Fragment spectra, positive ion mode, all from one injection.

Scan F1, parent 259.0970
mz: 143.015, int: 52
mz: 189.058, int: 63
mz: 202.026, int: 141 C11H6O4+•
mz: 205.050, int: 118 C11H9O4+
mz: 217.050, int: 167 C12H9O4+
mz: 227.069, int: 113 C14H11O3+
mz: 229.017, int: 73
mz: 229.049, int: 259 C13H9O4+
mz: 230.057, int: 41 C13H10O4+•
mz: 231.067, int: 48
mz: 232.064, int: 43
mz: 241.076, int: 43
mz: 244.077, int: 112
mz: 259.096, int: 999 precursor
Result: Likely formula C15H14O4 ([M+H]+, ion C15H15O4+). Eluted at 479 s.

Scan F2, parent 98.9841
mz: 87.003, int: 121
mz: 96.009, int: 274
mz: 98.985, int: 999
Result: Tentative composition H4O4P+. May be an in-source fragment. Eluted at 468 s.

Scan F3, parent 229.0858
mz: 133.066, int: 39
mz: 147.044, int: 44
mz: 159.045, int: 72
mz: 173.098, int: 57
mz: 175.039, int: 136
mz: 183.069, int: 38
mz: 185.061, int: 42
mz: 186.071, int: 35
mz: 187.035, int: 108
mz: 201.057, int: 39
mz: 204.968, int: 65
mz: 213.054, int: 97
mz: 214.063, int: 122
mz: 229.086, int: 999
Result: Likely formula C14H12O3 ([M+H]+, ion C14H13O3+). Eluted at 476 s.

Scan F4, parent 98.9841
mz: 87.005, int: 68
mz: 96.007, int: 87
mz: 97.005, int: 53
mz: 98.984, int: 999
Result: Tentative composition H4O4P+. May be an in-source fragment. Eluted at 467 s.

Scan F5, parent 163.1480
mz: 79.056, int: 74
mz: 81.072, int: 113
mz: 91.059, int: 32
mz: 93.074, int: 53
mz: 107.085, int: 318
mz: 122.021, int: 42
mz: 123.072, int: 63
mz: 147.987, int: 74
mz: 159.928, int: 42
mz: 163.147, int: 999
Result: The ion is C12H19+. A better scan would help confirm this. Eluted at 478 s.

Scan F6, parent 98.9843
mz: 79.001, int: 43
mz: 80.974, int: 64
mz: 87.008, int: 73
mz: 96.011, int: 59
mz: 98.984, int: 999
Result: Tentative composition H4O4P+. May be an in-source fragment. Eluted at 466 s.

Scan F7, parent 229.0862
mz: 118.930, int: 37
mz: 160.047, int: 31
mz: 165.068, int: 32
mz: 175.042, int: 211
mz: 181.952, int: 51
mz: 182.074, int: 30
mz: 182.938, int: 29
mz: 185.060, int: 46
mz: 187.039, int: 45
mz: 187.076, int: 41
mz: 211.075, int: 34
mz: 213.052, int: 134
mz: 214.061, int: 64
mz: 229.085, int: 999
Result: The ion is C14H13O3+. Eluted at 477 s.

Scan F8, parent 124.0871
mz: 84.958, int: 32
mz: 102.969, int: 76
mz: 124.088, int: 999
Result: Tentative composition C6H10N3+. Eluted at 472 s.

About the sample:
Organism: Citrus sinensis
Acquired on: maXis 4G
Preparation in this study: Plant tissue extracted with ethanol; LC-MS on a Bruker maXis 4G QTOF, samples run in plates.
Sample metadata: genotype: rootstock: Swingle; material: Leaf; health: Sick; hlb disease rating: 4; strain: Valencia
Study: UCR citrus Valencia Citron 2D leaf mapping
